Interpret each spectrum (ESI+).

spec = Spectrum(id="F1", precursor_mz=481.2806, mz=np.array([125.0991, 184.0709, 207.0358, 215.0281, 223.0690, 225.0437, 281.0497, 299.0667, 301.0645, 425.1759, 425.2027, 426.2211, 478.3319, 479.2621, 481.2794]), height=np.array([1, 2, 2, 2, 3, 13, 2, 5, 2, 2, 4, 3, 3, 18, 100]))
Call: Likely siloxane background ion. This scan alone may not settle the call. It comes off at 455 s.

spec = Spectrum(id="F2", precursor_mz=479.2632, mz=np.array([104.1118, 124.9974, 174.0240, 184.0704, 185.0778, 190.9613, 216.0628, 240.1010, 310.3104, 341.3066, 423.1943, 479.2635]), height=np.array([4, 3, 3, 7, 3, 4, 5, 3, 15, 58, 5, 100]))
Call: Composition C24H40NaO8+; not identified further. This ion alone may not settle the call. It comes off at 420 s.

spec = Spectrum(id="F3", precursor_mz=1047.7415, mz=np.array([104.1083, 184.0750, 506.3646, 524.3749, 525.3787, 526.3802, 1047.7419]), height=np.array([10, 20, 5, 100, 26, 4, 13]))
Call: Composition C52H109N2O14P2+; not identified further. Some main peaks are unassigned, so the spectrum may be mixed. It comes off at 435 s.

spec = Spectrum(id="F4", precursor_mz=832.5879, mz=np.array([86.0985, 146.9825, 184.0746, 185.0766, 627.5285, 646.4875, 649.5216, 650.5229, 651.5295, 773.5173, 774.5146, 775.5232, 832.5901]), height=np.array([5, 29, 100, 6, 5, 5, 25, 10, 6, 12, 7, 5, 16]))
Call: Tentative composition C46H84NNaO8P+. Class: Glycerophospholipids. It comes off at 452 s.
Fragment ions: m/z 832.5901 C46H84NNaO8P+ precursor; m/z 775.5232 C43H77NaO8P+ (C3H7N lost); m/z 773.5173 C43H75NaO8P+ (C3H9N lost); m/z 646.4875 C35H69NO7P+; m/z 146.9825 C2H5NaO4P+

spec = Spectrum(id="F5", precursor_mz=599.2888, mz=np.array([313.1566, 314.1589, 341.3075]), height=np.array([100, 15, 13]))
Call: Tentatively C=CC1=C(C)C(=Cc2[nH]c(Cc3[nH]c(C=C4NC(=O)C(C=C)=C4C)c(C)c3CCC(=O)OC)c(CCC(=O)O)c2C)NC1=O or a related isomer (C34H38N4O6, [M+H]+). Class: Tetrapyrroles and derivatives. It comes off at 417 s.
Possible structures for C34H38N4O6 [M+H]+ (probability): C=CC1=C(C)C(=Cc2[nH]c(Cc3[nH]c(C=C4NC(=O)C(C)=C4C=C)c(C)c3CCC(=O)O)c(CCC(=O)OC)c2C)NC1=O, p=0.21; C=CC1=C(C)C(=Cc2[nH]c(Cc3[nH]c(C=C4NC(=O)C(C)=C4C=C)c(C)c3CCC(=O)OC)c(CCC(=O)O)c2C)NC1=O, p=0.07; C=CC1=C(C)C(=O)NC1=Cc1[nH]c(Cc2[nH]c(C=C3NC(=O)C(C)=C3C=C)c(C)c2CCC(=O)OC)c(CCC(=O)O)c1C, p=0.07; COc1cc(-c2ccc(N(C)CCN(C)c3ccc(-c4cc(OC)c(C(C)=O)c(OC)c4)nc3)cn2)cc(OC)c1C(C)=O, p=0.06; C=CC1=C(C)C(=Cc2[nH]c(Cc3[nH]c(C=C4NC(=O)C(C=C)=C4C)c(C)c3CCC(=O)OC)c(CCC(=O)O)c2C)NC1=O, p=0.04; none of these, p=0.55
Fragment ions: m/z 313.1566 C18H21N2O3+

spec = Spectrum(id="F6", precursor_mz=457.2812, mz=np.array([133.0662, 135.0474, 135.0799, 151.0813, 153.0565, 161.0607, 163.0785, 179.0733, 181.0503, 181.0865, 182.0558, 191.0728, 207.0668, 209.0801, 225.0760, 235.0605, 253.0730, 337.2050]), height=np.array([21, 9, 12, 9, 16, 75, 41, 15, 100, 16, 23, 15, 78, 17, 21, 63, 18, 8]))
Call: Tentative composition C24H41O8+. It comes off at 421 s.
Fragment ions: m/z 337.2050 C19H29O5+; m/z 235.0605 C12H11O5+; m/z 225.0760 C11H13O5+; m/z 209.0801 C11H13O4+; m/z 207.0668 C11H11O4+; m/z 181.0865 C10H13O3+; m/z 181.0503 C9H9O4+; m/z 161.0607 C10H9O2+; m/z 153.0565 C8H9O3+; m/z 135.0799 C9H11O+; m/z 133.0662 C9H9O+

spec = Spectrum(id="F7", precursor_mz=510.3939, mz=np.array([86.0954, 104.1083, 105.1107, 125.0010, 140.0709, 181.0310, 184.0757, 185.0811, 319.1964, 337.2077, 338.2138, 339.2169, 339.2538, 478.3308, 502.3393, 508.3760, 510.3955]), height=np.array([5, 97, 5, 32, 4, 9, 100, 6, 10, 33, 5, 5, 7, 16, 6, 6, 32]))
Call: Composition C26H57NO6P+; not identified further. It comes off at 453 s.

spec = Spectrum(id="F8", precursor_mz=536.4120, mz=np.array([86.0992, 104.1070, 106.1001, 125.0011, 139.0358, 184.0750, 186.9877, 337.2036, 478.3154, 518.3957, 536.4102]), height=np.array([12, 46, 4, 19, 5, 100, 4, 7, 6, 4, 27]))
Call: A weak lead: LPC O-20:1, C28H58NO6P, [M+H]+. It comes off at 459 s.
Fragment ions: m/z 536.4102 C28H59NO6P+ precursor; m/z 518.3957 C28H57NO5P+ (H2O lost); m/z 125.0011 C2H6O4P+; m/z 104.1070 C5H14NO+

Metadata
Source: Homo sapiens
Instrument: maXis
Sample metadata: material: plasma
Dataset: S aureus infection biomarkers
